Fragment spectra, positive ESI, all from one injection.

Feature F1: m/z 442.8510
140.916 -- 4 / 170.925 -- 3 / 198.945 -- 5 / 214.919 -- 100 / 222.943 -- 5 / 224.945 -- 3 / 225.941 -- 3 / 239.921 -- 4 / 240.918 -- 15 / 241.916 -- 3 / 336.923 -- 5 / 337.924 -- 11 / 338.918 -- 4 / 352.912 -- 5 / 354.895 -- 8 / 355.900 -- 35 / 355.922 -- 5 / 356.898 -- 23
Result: Likely inorganic or metal-containing ion. Confidence 0.80. tR 22 s.

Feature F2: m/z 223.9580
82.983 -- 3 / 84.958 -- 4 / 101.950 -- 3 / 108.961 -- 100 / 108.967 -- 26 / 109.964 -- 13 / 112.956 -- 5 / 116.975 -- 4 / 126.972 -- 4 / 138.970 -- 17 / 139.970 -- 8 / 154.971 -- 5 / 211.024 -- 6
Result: Likely inorganic or metal-containing ion. Confidence 0.65. tR 22 s.

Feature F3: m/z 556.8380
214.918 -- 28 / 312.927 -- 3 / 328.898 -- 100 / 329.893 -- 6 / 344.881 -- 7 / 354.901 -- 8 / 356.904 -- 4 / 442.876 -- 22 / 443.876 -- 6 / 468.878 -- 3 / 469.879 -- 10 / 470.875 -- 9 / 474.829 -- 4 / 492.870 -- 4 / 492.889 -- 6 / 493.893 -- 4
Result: Likely inorganic or metal-containing ion. Confidence 0.80. tR 23 s.

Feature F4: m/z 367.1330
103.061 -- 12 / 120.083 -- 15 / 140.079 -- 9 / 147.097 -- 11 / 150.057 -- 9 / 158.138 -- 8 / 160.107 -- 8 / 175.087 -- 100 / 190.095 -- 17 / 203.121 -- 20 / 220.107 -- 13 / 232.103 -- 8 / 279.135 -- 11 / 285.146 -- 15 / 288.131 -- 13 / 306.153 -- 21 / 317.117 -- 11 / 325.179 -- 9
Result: Best ion formula, uncertain: C18H19N6OS+. Confidence 0.57. tR 175 s.
Chance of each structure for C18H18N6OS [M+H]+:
Cn1c(=O)n(C)c2cc(CNn3c(-c4ccccc4)n[nH]c3=S)ccc21, p=38%
not listed, p=62%
Fragment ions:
m/z 175.087 C10H11N2O+ loss of C8H8N4S
m/z 279.135 C15H15N6+ loss of C3H4OS
m/z 285.146 C14H17N6O+ loss of C4H2S

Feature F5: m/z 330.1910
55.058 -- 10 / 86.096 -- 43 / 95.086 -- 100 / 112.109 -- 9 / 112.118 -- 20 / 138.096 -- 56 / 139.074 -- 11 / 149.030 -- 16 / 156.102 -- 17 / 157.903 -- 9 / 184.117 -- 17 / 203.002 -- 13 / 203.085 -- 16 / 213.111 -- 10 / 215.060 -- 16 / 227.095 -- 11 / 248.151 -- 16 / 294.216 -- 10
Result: Best ion formula, uncertain: C16H28NO6+. tR 210 s.

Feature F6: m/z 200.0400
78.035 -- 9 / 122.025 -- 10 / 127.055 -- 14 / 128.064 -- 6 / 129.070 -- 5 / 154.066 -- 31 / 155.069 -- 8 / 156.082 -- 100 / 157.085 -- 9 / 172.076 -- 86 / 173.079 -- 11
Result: Reads as calcium adduct ion (CaC5H12N4S+). Confidence 0.50. tR 277 s.

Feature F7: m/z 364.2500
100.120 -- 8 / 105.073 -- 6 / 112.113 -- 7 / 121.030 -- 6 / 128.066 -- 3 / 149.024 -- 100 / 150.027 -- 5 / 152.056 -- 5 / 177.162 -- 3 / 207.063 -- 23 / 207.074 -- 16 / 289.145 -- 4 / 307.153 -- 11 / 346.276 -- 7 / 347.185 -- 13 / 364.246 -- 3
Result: Best ion formula, uncertain: C21H34NO4+. Confidence 0.54. tR 279 s.
Fragment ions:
m/z 112.113 C7H14N+
m/z 121.030 C7H5O2+
m/z 149.024 C8H5O3+
m/z 207.063 C11H11O4+ loss of C10H23N
m/z 364.246 precursor

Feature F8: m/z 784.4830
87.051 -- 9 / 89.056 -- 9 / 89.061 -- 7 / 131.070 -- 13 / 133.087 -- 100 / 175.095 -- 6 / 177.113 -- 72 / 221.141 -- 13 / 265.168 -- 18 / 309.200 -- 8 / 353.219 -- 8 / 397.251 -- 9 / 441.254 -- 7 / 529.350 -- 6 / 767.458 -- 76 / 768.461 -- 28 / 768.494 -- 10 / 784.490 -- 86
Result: Best ion formula, uncertain: C34H74NO18+. Likely class: Organooxygen compounds. Confidence 0.80. tR 303 s.
Fragment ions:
m/z 89.061 C4H9O2+
m/z 131.070 C6H11O3+
m/z 133.087 C6H13O3+
m/z 175.095 C8H15O4+
m/z 177.113 C8H17O4+
m/z 353.219 C16H33O8+
m/z 397.251 C29H33O+
m/z 767.458 C34H71O18+ loss of NH3
m/z 784.490 precursor

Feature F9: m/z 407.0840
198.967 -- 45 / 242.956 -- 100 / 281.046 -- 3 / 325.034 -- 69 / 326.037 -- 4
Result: Likely inorganic or metal-containing ion. Confidence 0.80. tR 402 s.

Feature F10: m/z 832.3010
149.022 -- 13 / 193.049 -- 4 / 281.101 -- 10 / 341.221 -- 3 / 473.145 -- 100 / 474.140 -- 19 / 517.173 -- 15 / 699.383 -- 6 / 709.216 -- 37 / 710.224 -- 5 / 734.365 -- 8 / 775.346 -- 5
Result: Best ion formula, uncertain: C40H50NO18+. Confidence 0.82. tR 433 s.
Fragment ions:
m/z 149.022 C8H5O3+
m/z 281.101 C14H17O6+
m/z 473.145 C24H25O10+
m/z 474.140 C23H24NO10+
m/z 710.224 C32H40NO17+ loss of C8H10O

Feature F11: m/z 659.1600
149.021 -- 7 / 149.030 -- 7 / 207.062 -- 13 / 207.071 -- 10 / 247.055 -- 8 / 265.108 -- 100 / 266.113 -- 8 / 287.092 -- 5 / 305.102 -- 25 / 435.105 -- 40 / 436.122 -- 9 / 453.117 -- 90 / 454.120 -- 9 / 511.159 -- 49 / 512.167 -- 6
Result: Best ion formula, uncertain: C29H32NaO16+. Confidence 0.67. tR 464 s.
Fragment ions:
m/z 149.021 C6H6NaO3+
m/z 207.062 C9H12NaO4+
m/z 265.108 C14H17O5+
m/z 287.092 C16H15O5+

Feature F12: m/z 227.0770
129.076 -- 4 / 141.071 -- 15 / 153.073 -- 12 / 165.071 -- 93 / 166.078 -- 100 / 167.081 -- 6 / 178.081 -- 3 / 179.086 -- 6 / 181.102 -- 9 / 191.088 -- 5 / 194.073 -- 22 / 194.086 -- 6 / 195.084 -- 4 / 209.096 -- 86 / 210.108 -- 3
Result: Reads as calcium adduct ion (CaC13H15O+). Confidence 0.52. tR 465 s.

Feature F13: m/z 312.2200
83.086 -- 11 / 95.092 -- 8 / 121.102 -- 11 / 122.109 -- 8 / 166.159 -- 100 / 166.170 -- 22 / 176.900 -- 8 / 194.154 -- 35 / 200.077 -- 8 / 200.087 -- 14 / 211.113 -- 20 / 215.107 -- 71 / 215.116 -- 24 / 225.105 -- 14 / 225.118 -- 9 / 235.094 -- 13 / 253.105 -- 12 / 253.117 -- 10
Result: Best ion formula, uncertain: C17H30NO4+. Another ion of the same compound would help confirm this. Confidence 0.51. tR 468 s.
Fragment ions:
m/z 83.086 C6H11+
m/z 121.102 C9H13+ loss of C8H17NO4
m/z 166.159 C11H20N+ loss of C6H10O4
m/z 194.154 C12H20NO+ loss of C5H10O3

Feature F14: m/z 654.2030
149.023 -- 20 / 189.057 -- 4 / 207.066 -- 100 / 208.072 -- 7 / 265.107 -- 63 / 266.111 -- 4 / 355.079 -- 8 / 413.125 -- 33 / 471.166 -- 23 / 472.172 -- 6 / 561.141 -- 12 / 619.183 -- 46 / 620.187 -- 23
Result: Best ion formula, uncertain: C29H36NO16+. Another ion of the same compound would help confirm this. Confidence 0.78. tR 505 s.
Fragment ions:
m/z 149.023 C8H5O3+
m/z 207.066 C11H11O4+
m/z 265.107 C14H17O5+
m/z 471.166 C25H27O9+ loss of C4H9NO7
m/z 561.141 C23H29O16+ loss of C6H7N

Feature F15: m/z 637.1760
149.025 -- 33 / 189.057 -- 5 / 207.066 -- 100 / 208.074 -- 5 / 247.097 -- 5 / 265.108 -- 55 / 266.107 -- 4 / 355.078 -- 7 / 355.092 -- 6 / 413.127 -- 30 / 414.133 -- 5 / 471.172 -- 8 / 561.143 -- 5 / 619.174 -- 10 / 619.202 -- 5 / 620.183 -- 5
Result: Best ion formula, uncertain: C29H33O16+. Confidence 0.55. tR 505 s.
Fragment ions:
m/z 149.025 C8H5O3+
m/z 207.066 C11H11O4+
m/z 247.097 C14H15O4+
m/z 265.108 C14H17O5+
m/z 561.143 C23H29O16+ loss of C6H4

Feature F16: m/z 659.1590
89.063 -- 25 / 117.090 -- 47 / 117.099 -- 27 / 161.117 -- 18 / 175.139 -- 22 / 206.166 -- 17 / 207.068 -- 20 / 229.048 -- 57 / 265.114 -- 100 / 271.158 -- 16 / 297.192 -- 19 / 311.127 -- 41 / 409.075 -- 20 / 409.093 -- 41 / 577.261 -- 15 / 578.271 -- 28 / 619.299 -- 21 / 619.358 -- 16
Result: Best ion formula, uncertain: C29H32NaO16+. This scan alone may not settle the call. tR 509 s.

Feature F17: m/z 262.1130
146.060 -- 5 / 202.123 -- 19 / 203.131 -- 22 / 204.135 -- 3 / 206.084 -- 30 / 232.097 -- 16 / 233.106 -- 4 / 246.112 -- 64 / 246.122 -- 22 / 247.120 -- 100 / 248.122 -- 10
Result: Reads as calcium adduct ion (CaC10H24NO2S+). Confidence 0.55. tR 558 s.

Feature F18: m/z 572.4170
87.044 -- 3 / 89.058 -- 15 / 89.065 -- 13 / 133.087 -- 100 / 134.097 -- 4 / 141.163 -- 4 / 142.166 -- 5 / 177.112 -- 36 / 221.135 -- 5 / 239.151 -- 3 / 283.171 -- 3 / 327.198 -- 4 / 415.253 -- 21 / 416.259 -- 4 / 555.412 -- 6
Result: Best ion formula, uncertain: C31H58NO8+. This scan alone may not settle the call. Confidence 0.71. tR 571 s.
Fragment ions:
m/z 134.097 C9H12N+

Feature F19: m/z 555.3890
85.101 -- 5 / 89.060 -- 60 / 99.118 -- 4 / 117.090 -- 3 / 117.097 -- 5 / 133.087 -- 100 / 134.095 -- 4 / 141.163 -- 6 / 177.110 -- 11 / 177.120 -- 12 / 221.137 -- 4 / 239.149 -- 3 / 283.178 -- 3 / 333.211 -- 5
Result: Best ion formula, uncertain: C31H55O8+. Another ion of the same compound would help confirm this. Confidence 0.76. tR 573 s.
Fragment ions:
m/z 85.101 C6H13+
m/z 141.163 C10H21+

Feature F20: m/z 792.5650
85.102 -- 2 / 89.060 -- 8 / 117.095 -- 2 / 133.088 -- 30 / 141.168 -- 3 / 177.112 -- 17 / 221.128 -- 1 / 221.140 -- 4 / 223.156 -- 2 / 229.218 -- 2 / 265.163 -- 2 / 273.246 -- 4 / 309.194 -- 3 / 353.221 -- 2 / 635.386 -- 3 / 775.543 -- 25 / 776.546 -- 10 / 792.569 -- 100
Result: Best ion formula, uncertain: C38H82NO15+. Confidence 0.85. tR 579 s.
Fragment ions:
m/z 85.102 C6H13+
m/z 89.060 C4H9O2+
m/z 177.112 C8H17O4+
m/z 221.140 C10H21O5+
m/z 229.218 C14H29O2+
m/z 265.163 C12H25O6+
m/z 635.386 C28H59O15+ loss of C10H23N
m/z 775.543 C38H79O15+ loss of NH3
m/z 792.569 precursor

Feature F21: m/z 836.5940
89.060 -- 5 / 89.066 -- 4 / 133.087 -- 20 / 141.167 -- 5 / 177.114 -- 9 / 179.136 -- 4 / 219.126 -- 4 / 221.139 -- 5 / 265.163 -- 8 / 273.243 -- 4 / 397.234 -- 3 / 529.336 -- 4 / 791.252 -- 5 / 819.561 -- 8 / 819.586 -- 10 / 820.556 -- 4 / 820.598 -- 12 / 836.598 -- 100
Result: Ion formula C40H86NO16+; adduct and structure open. Likely class: Organooxygen compounds. This scan alone may not settle the call. Confidence 0.91. tR 581 s.
Fragment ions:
m/z 89.060 C4H9O2+
m/z 133.087 C6H13O3+
m/z 221.139 C10H21O5+
m/z 265.163 C12H25O6+
m/z 273.243 C16H33O3+
m/z 397.234 C25H33O4+
m/z 819.561 C40H83O16+ loss of NH3
m/z 820.556 C39H82NO16+ loss of CH4
m/z 836.598 precursor

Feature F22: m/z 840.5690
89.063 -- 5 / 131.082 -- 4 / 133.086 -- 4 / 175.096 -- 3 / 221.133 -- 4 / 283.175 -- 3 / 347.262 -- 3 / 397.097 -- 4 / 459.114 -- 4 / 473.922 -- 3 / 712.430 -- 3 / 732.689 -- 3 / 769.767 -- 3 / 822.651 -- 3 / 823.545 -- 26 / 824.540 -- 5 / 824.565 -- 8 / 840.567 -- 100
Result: Tentatively Triton X-100.14, CC(C)(C)CC(C)(C)c1ccc(OCCOCCOCCOCCOCCOCCOCCOCCOCCOCCOCCOCCOCCOCCO)cc1 (C42H78O15, [M+NH4]+). This scan alone may not settle the call. Confidence 0.54. tR 588 s.
Chance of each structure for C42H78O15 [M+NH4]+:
Triton X-100.14, CC(C)(C)CC(C)(C)c1ccc(OCCOCCOCCOCCOCCOCCOCCOCCOCCOCCOCCOCCOCCOCCO)cc1, p=54%
CCCCCCCCc1ccc(OCCOCCOCCOCCOCCOCCOCCOCCOCCOCCOCCOCCOCCOCCO)cc1, p=4%
not listed, p=42%
Fragment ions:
m/z 133.086 C6H13O3+
m/z 175.096 C8H15O4+
m/z 221.133 C17H17+
m/z 283.175 C12H27O7+
m/z 397.097 C14H21O13+
m/z 823.545 C42H79O15+ loss of NH3
m/z 824.540 C41H78NO15+ loss of CH4
m/z 840.567 precursor

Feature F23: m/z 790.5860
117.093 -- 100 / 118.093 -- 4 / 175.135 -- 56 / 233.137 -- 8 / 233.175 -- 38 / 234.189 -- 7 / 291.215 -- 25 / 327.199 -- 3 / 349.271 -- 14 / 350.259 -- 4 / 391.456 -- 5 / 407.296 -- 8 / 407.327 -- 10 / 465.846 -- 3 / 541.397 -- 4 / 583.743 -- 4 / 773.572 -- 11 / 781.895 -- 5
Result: Best ion formula, uncertain: C39H84NO14+. This scan alone may not settle the call. Confidence 0.72. tR 594 s.
Fragment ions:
m/z 233.137 C11H21O5+
m/z 233.175 C12H25O4+
m/z 291.215 C15H31O5+
m/z 349.271 C22H37O3+
m/z 407.296 C28H39O2+

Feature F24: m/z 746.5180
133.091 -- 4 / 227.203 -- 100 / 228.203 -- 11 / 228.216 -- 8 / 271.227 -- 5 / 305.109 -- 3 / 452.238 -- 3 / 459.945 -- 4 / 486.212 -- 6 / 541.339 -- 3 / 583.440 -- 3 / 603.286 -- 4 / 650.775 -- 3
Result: [M+NH4]+ of C36H72O14; a weak lead is CCCCCCCCCCCC(=O)OCCOCCOCCOCCOCCOCCOCCOCCOCCOCCOCCOCCO or something close to it. Likely class: Fatty Acyls. This scan alone may not settle the call. Confidence 0.67. tR 604 s.
Chance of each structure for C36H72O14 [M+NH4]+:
CCCCCCCCCCCC(=O)OCCOCCOCCOCCOCCOCCOCCOCCOCCOCCOCCOCCO, p=67%
not listed, p=33%
Fragment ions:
m/z 227.203 C14H27O2+
m/z 271.227 C16H31O3+

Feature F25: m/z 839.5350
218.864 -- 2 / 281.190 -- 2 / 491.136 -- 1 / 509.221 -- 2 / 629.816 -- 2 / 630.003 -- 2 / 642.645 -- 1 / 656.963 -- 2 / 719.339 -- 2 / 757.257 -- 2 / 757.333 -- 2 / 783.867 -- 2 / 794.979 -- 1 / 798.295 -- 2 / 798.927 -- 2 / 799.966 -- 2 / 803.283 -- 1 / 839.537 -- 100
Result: Best ion formula, uncertain: C40H80NaO16+. Another ion of the same compound would help confirm this. tR 605 s.

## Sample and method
Source given for the study: cover crops
Preparation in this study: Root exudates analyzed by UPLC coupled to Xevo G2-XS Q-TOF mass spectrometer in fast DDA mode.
Material: root exudate
Data set: CoverCrop RootExudates LCMS/MS DDA
